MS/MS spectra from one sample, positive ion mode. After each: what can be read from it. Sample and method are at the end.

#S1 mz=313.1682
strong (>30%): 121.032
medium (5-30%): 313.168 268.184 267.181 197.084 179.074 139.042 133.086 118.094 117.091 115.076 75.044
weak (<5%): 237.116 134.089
Low-mass fragments fit 133.086 C6H13O3+, 117.091 C6H13O2+, 115.076 C6H11O2+, 75.044 C3H7O2+. Retention 222 s.

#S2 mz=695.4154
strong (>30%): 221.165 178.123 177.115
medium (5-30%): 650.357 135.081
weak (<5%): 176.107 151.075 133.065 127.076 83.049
Losses from the precursor: C2H7N to 650.357. Low-mass fragments fit 135.081 C9H11O+. Retention 227 s.

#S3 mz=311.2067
strong (>30%): 127.075 [C7H11O2+] 101.060 [C5H9O2+] 87.044 [C4H7O2+] 83.049 [C5H7O+]
medium (5-30%): 311.206 [C14H31O7+ precursor] 235.154 [C11H23O5+ loss of C3H8O2] 177.112 [C8H17O4+] 159.102 [C8H15O3+] 145.086 [C7H13O3+] 141.091 [C8H13O2+] 129.091 [C7H13O2+] 119.070 [C5H11O3+] 111.086 99.044 [C5H7O2+] 89.060 [C4H9O2+] 85.065 [C5H9O+] 81.070 [C6H9+]
weak (<5%): 284.132 217.144 [C11H21O4+ loss of C3H10O3] 178.123 119.016 117.091 109.065 [C7H9O+]
Ion formula probably C14H31O7+. A better scan would help confirm this. Retention 233 s.

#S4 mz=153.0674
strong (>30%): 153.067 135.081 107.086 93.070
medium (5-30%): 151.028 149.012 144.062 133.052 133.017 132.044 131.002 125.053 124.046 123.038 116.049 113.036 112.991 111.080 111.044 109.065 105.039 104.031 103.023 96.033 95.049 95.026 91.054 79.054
Low-mass fragments fit 111.044 C6H7O2+, 109.065 C7H9O+, 95.049 C6H7O+, 91.054 C7H7+, 79.054 C6H7+. Retention 223 s.

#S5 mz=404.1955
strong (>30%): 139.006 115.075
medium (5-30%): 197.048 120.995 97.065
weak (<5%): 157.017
Low-mass fragments fit 115.075 C6H11O2+, 97.065 C6H9O+. Formula candidates: C15H34NO9S+ (score 0.11, explains 88%). Retention 230 s.

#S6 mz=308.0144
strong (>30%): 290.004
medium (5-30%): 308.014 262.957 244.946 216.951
Losses from the precursor: H2O to 290.004, C2H7N to 262.957. Formula candidates: C7H12NNaO9P+ (score 0.64, explains 100%); C14H11ClNO3S+ (score 0.17, explains 100%); C8H12ClNNaO8+ (score 0.12, explains 100%). If right, neutral C7H12NO9P, [M+Na]+. Assuming C7H12NNaO9P+: fragments: 290.004 C7H10NNaO8P+, 262.957 C5H5NaO9P+, 216.951 C4H3NaO7P+. Retention 220 s.

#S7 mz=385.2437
strong (>30%): 83.049 [C5H7O+]
medium (5-30%): 157.086 [C8H13O3+] 141.091 [C8H13O2+] 129.091 [C7H13O2+] 127.075 [C7H11O2+] 101.060 [C5H9O2+] 87.044 [C4H7O2+] 85.065 [C5H9O+] 81.070 [C6H9+]
weak (<5%): 309.191 [C14H29O7+ loss of C3H8O2] 143.070
Likely formula C17H36O9 ([M+H]+, ion C17H37O9+). Retention 232 s.

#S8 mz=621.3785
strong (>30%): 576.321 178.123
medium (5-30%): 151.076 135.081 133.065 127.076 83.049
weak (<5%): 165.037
Losses from the precursor: C2H7N to 576.321. Low-mass fragments fit 151.076 C9H11O2+, 135.081 C9H11O+, 127.076 C7H11O2+, 83.049 C5H7O+. Retention 231 s.

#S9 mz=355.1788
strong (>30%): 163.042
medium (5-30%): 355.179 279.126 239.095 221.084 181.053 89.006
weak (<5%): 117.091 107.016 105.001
Formula candidates: C17H28N2O4P+ (score 0.59, explains 81%); C15H31O7S+ (score 0.40, explains 100%). If right, neutral C17H27N2O4P, [M+H]+. Retention 223 s.

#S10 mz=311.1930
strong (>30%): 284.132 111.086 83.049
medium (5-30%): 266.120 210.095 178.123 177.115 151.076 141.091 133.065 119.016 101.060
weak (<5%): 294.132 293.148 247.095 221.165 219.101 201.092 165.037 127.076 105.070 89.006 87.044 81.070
Low-mass fragments fit 141.091 C8H13O2+, 101.060 C5H9O2+, 83.049 C5H7O+. Retention 225 s.

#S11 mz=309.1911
strong (>30%): 127.075 [C7H11O2+] 115.075 [C6H11O2+] 83.049 [C5H7O+]
medium (5-30%): 292.118 291.131 246.113 159.102 [C8H15O3+] 141.091 [C8H13O2+] 129.091 [C7H13O2+] 109.065 [C7H9O+] 101.060 [C5H9O2+] 99.044 [C5H7O2+] 97.065 [C6H9O+] 87.044 [C4H7O2+] 85.065 [C5H9O+] 81.070 [C6H9+] 75.044 [C3H7O2+]
weak (<5%): 291.174 245.120 202.122 145.086 133.086 [C6H13O3+] 125.060 117.091 111.080
Likely formula C14H28O7 ([M+H]+, ion C14H29O7+). Retention 231 s.

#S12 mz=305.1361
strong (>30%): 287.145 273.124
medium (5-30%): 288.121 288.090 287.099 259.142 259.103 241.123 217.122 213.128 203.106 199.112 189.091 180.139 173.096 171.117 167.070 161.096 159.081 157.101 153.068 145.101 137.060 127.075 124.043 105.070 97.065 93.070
Low-mass fragments fit 145.101 C11H13+, 137.060 C8H9O2+, 127.075 C7H11O2+, 105.070 C8H9+, 97.065 C6H9O+, 93.070 C7H9+. Retention 223 s.

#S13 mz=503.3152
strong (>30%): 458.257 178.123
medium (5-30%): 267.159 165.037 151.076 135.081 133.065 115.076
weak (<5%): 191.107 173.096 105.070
Losses from the precursor: C2H7N to 458.257. Low-mass fragments fit 151.076 C9H11O2+, 135.081 C9H11O+, 115.076 C6H11O2+. Formula candidates: C25H47N2O6S+ (score 0.16, explains 100%). Retention 221 s.

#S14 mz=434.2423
strong (>30%): 197.048 [C6H13O5S+] 139.006 [C3H7O4S+] 117.091 [C6H13O2+]
medium (5-30%): 389.185 [C15H33O9S+ loss of C2H7N] 313.132 273.100 [C9H21O7S+] 255.090 215.058 [C6H15O6S+] 175.133 [C9H19O3+] 157.017 [C3H9O5S+] 133.086 [C6H13O3+] 120.996 [C3H5O3S+] 115.076 [C6H11O2+] 89.060 [C4H9O2+]
weak (<5%): 179.038 [C6H11O4S+]
Ion formula probably C17H40NO9S+. Retention 234 s.

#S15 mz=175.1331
strong (>30%): 155.064 154.070 117.091 [C6H13O2+ loss of C3H6O] 115.075 [C6H11O2+ loss of C3H8O] 97.065 [C6H9O+ loss of C3H10O2] 87.044 [C4H7O2+ loss of C5H12O]
medium (5-30%): 164.069 163.076 147.091 147.080 146.058 135.049 134.061 131.086 129.069 129.033 119.085 111.044 105.070 [C8H9+ loss of CH10O3] 101.060 [C5H9O2+ loss of C4H10O] 99.080 [C6H11O+ loss of C3H8O2] 99.044 93.070 [C7H9+ loss of C2H10O3] 91.054 [C7H7+ loss of C2H12O3] 87.081 [C5H11O+ loss of C4H8O2] 81.070 [C6H9+ loss of C3H10O3] 79.054 [C6H7+ loss of C3H12O3] 75.044 [C3H7O2+]
Likely formula C9H18O3 ([M+H]+, ion C9H19O3+). Retention 219 s.

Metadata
Source given for the study: environmental samples
Mass spectrometer: Q Exactive
Preparation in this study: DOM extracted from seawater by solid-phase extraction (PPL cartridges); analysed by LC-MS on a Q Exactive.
Method: Q Exactive LC-MS
Setting: coral reef
Material: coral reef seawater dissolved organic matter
Extract: solid-phase extraction (PPL)
Dataset: DOM - Curacao Coral Reef
Repository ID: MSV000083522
